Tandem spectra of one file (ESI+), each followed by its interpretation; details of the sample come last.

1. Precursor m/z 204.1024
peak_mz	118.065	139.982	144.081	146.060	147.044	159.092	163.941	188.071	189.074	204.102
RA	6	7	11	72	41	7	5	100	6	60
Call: Best ion formula, uncertain: C12H14NO2+. Confidence 0.78. It comes off at 1.2 min.
Ranked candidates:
- N-cyclopropyl-3-(4-hydroxyphenyl)prop-2-enamide, O=C(C=Cc1ccc(O)cc1)NC1CC1 as [M+H]+ 26%
- CC(CO)NC(=O)C=Cc1ccc(O)cc1 as [M+H-H2O]+ 10%
- 3-(4-hydroxyphenyl)-N-[(2R)-2-hydroxypropyl]prop-2-enamide, CC(O)CNC(=O)C=Cc1ccc(O)cc1 as [M+H-H2O]+ 8%
- other 56%
Annotated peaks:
- 204.102 C12H14NO2+ (precursor)
- 188.071 C11H10NO2+ loss of CH4
- 147.044 C9H7O2+ loss of C3H7N
- 146.060 C9H8NO+ loss of C3H6O
- 144.081 C10H10N+ loss of C2H4O2
- 118.065 C8H8N+ loss of C4H6O2

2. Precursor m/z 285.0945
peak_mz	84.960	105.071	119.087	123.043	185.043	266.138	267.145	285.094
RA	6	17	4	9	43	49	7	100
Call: Best ion formula, uncertain: C11H18NaO7+. A better scan would help confirm this. Confidence 0.89. It comes off at 1.2 min.
Annotated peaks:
- 285.094 C11H18NaO7+ (precursor)
- 185.043 C6H10NaO5+ loss of C5H8O2
- 123.043 C5H8NaO2+ loss of C6H10O5
- 119.087 C9H11+ loss of C2H7NaO7
- 105.071 C8H9+ loss of C3H9NaO7

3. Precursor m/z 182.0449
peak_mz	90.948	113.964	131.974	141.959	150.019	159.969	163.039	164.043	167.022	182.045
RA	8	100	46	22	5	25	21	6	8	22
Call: Composition C8H8NO4+; not identified further. A better scan would help confirm this. Some main peaks are unassigned, so the spectrum may be mixed. It comes off at 1.2 min.

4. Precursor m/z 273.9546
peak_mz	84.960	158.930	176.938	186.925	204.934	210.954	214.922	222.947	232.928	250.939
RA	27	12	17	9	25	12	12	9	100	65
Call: Reads as inorganic or metal-containing ion. Confidence 0.80. It comes off at 1.2 min.

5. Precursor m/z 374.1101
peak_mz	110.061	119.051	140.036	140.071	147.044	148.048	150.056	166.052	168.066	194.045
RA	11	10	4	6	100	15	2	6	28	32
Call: Tentatively DIMBOA + O-Hex, COc1ccc2c(c1)OC(OC1OC(CO)C(O)C(O)C1O)C(=O)N2O or a related isomer (C15H19NO10, [M+H]+). A better scan would help confirm this. Confidence 0.62. It comes off at 1.2 min.
Ranked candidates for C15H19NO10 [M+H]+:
- DIMBOA + O-Hex, COc1ccc2c(c1)OC(OC1OC(CO)C(O)C(O)C1O)C(=O)N2O 62%
- COc1ccc2c(c1)OC(O)C(=O)N2OC1OC(CO)C(O)C(O)C1O 5%
- COc1ccc2c(c1)ON(O)C(=O)C2OC1OC(CO)C(O)C(O)C1O 3%
- other 30%
Annotated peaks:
- 194.045 C9H8NO4+ loss of C6H12O6
- 168.066 C8H10NO3+
- 147.044 C9H7O2+
- 140.071 C7H10NO2+
- 110.061 C6H8NO+

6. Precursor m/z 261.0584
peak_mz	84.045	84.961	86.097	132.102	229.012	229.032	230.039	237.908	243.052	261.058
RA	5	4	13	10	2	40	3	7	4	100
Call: Losses from the precursor: CH4O to 229.032. It comes off at 1.2 min.

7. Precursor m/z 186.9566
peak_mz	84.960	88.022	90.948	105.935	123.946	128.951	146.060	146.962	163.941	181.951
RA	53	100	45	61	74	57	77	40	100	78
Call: Reads as inorganic or metal-containing ion. A better scan would help confirm this. Confidence 0.77. It comes off at 1.2 min.

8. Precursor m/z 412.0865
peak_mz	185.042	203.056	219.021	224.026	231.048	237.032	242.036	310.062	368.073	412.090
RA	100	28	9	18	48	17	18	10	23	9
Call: Best ion formula, uncertain: C15H19NNaO11+. This ion alone may not settle the call. Confidence 0.66. It comes off at 1.2 min.
Annotated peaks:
- 368.073 C14H17NaO10+•
- 231.048 C7H12NaO7+ loss of C8H7NO4
- 203.056 C8H11O6+
- 185.042 C6H10NaO5+

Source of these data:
Sample origin: Zea mays
Instrument: Q-Exactive
Preparation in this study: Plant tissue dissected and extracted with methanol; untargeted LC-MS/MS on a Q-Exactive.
Material: corn plant tissue
Extract: methanol
Treatment: untreated control
Data set: Corn-Bacillus Interaction V
